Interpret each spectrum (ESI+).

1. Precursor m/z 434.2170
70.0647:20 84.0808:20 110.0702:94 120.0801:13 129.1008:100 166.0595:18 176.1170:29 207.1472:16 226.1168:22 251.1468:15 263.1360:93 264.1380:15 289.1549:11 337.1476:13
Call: Best ion formula, uncertain: C23H32NO7+. Another ion of the same compound would help confirm this. Retention 3.6 min.

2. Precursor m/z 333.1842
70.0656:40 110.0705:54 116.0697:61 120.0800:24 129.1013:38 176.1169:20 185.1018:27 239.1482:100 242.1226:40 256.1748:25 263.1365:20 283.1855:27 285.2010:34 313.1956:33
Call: By mass alone: 70.0656 C4H8N+. Formula: undetermined. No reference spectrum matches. Retention 3.5 min.

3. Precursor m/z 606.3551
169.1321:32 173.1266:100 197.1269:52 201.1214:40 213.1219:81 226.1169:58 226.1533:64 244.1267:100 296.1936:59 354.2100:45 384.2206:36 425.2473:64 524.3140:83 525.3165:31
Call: Formula: undetermined. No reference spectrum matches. Retention 3.7 min.

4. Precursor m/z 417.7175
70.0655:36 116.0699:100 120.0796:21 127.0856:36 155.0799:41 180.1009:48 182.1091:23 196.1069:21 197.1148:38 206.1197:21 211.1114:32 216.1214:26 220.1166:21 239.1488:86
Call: By mass alone: 116.0699 C5H10NO2+, 70.0655 C4H8N+. Formula: undetermined. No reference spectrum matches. Retention 3.5 min.

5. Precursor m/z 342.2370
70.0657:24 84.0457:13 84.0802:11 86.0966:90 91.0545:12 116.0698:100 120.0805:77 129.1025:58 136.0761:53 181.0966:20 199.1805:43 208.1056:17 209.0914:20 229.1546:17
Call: Best ion formula, uncertain: C17H32N3O4+. A better scan would help confirm this. Retention 3.3 min.
Peaks: 70.0657 C4H8N+ | 84.0802 C5H10N+ | 86.0966 C5H12N+ | 91.0545 C7H7+ | 120.0805 C8H10N+ | 129.1025 C6H13N2O+ | 136.0761 C8H10NO+ | 181.0966 C9H13N2O2+ loss of C8H19NO2 | 199.1805 C11H23N2O+ loss of C6H9NO3 | 229.1546 C11H21N2O3+ loss of C6H11NO

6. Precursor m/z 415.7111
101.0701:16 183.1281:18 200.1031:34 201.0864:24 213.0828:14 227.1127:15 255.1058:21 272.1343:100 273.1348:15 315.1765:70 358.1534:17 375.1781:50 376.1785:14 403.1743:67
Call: Formula: undetermined. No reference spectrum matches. Retention 3.3 min.

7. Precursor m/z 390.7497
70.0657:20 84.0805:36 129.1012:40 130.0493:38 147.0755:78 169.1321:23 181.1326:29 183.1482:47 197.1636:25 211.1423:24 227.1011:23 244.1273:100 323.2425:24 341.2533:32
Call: By mass alone: 130.0493 C5H8NO3+, 84.0805 C5H10N+, 70.0657 C4H8N+. Formula: undetermined. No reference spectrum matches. Retention 3.4 min.

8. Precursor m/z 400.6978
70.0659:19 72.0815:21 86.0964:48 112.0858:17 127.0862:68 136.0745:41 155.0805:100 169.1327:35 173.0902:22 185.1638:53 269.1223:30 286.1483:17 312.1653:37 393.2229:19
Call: By mass alone: 86.0964 C5H12N+, 72.0815 C4H10N+, 70.0659 C4H8N+. Formula: undetermined. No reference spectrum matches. Retention 3.4 min.

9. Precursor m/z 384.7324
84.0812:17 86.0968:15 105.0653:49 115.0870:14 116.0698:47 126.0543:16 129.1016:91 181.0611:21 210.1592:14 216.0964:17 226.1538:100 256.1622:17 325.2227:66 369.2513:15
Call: By mass alone: 115.0870 C5H11N2O+, 105.0653 C3H9N2O2+, 86.0968 C5H12N+, 84.0812 C5H10N+. Formula: undetermined. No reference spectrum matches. Retention 3.3 min.

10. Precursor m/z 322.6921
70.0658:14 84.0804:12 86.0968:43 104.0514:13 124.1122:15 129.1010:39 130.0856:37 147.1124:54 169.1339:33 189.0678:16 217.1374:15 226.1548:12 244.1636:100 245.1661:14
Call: By mass alone: 86.0968 C5H12N+, 84.0804 C5H10N+, 70.0658 C4H8N+. Formula: undetermined. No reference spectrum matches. Retention 3.3 min.

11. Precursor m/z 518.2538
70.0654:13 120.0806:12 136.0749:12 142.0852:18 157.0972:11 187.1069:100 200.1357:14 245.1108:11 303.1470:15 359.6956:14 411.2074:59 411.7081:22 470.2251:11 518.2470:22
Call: By mass alone: 120.0806 C8H10N+, 70.0654 C4H8N+. Formula: undetermined. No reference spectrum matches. Retention 3.5 min.

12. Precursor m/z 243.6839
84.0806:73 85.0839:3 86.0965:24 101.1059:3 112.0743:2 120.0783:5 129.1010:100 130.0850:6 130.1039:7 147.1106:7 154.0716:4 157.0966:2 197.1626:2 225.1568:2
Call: Formula: undetermined. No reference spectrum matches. Retention 3.7 min.

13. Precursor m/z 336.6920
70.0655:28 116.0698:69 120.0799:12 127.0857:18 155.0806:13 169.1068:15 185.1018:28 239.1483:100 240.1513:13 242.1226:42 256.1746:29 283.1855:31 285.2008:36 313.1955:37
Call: By mass alone: 70.0655 C4H8N+. Formula: undetermined. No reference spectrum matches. Retention 3.5 min.

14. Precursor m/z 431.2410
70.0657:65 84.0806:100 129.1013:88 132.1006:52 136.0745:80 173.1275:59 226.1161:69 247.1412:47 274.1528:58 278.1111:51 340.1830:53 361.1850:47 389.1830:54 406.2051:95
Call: By mass alone: 84.0806 C5H10N+, 70.0657 C4H8N+. Formula: undetermined. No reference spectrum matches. Retention 3.7 min.

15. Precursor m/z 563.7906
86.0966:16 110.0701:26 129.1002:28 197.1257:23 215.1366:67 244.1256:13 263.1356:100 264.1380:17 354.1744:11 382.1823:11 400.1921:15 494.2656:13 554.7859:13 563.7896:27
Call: By mass alone: 86.0966 C5H12N+. Formula: undetermined. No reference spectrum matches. Retention 3.7 min.

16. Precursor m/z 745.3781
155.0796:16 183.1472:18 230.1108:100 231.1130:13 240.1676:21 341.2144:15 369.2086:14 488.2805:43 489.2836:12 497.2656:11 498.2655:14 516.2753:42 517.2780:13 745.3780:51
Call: Formula: undetermined. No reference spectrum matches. Retention 3.7 min.

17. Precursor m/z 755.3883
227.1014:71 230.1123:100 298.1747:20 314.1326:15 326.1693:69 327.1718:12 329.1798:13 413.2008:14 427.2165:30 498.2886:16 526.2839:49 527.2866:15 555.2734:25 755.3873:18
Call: Likely formula C33H54N8O12 ([M+H]+, ion C33H55N8O12+). Retention 3.4 min.
Peaks: 230.1123 C7H14N6O3+• | 755.3873 C33H55N8O12+ precursor

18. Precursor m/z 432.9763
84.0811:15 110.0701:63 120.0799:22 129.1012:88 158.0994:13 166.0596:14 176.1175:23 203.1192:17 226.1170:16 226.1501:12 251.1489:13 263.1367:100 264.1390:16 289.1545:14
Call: By mass alone: 84.0811 C5H10N+. Formula: undetermined. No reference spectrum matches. Retention 3.6 min.

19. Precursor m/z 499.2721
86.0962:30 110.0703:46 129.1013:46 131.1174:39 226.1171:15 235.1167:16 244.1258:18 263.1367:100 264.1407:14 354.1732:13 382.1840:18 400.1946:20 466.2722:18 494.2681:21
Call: By mass alone: 86.0962 C5H12N+. Formula: undetermined. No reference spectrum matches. Retention 3.5 min.

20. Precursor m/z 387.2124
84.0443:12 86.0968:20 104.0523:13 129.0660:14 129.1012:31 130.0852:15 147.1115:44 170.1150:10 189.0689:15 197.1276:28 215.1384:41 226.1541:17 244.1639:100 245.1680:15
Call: By mass alone: 129.0660 C5H9N2O2+, 86.0968 C5H12N+, 84.0443 C4H6NO+. Formula: undetermined. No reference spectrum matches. Retention 3.4 min.

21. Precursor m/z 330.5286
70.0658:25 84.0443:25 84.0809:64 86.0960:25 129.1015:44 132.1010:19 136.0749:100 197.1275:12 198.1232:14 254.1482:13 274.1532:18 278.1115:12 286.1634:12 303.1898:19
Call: By mass alone: 86.0960 C5H12N+, 84.0809 C5H10N+, 84.0443 C4H6NO+, 70.0658 C4H8N+. Formula: undetermined. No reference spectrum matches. Retention 3.4 min.

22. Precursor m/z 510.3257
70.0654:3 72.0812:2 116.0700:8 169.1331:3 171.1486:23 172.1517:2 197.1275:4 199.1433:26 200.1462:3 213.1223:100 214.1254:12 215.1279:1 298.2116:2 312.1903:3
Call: [M+H]+ of C25H43N5O6; probably CC(C)C(N)C(=O)NC(C(=O)NC(C(=O)N1CCCC1C(=O)N1CCCC1C(=O)O)C(C)C)C(C)C or a near isomer. Likely class: Polypeptides. Retention 3.3 min.
Peaks: 116.0700 C5H10NO2+ | 213.1223 C8H15N5O2+•
Structure candidates for C25H43N5O6 [M+H]+, most likely first: 78% CC(C)C(N)C(=O)NC(C(=O)NC(C(=O)N1CCCC1C(=O)N1CCCC1C(=O)O)C(C)C)C(C)C | 22% other

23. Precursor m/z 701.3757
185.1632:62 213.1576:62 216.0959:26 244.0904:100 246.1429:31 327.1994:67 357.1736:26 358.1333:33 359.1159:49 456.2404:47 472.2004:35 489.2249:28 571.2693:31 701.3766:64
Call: Formula: undetermined. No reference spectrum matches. Retention 3.5 min.

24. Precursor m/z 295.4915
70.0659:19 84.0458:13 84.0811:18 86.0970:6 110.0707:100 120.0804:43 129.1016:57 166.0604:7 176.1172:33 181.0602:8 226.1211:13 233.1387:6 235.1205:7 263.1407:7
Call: By mass alone: 86.0970 C5H12N+, 84.0811 C5H10N+, 70.0659 C4H8N+. Formula: undetermined. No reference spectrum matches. Retention 3.3 min.

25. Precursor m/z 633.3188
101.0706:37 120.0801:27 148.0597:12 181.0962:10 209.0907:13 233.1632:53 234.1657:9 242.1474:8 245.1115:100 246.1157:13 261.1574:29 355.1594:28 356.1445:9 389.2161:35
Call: By mass alone: 120.0801 C8H10N+, 101.0706 C4H9N2O+. Formula: undetermined. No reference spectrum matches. Retention 3.4 min.

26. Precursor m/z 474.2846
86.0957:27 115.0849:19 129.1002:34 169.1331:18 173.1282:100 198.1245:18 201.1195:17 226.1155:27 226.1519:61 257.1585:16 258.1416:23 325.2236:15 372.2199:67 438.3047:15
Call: By mass alone: 86.0957 C5H12N+. Formula: undetermined. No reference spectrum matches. Retention 3.6 min.

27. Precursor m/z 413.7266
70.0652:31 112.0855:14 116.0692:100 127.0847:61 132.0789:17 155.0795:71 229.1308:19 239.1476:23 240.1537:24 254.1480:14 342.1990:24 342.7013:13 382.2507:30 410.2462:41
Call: By mass alone: 70.0652 C4H8N+. Formula: undetermined. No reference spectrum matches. Retention 3.7 min.

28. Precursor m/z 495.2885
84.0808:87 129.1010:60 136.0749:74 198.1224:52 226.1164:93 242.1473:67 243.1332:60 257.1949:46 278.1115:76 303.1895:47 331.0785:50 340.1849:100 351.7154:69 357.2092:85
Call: By mass alone: 84.0808 C5H10N+. Formula: undetermined. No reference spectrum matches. Retention 3.5 min.

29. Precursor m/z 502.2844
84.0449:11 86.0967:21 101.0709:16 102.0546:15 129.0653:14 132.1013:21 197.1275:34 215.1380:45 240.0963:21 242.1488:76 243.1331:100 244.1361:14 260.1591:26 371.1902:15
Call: Best ion formula, uncertain: C22H40N5O8+. A better scan would help confirm this. Retention 3.3 min.
Peaks: 84.0449 C4H6NO+ | 86.0967 C5H12N+ | 101.0709 C4H9N2O+ | 102.0546 C4H8NO2+ | 129.0653 C5H9N2O2+ | 132.1013 C6H14NO2+ | 197.1275 C8H15N5O+•

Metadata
Source given for the study: food metagenome
Acquired on: maXis
Material: Cheese_goat_semi_hard_or_soft
Method: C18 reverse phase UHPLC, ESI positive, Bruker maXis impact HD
Setting: solid material, frozen
Extract: ethanol-water (19:1)
Data set: GFOP - Food - Beverage - Data set 1
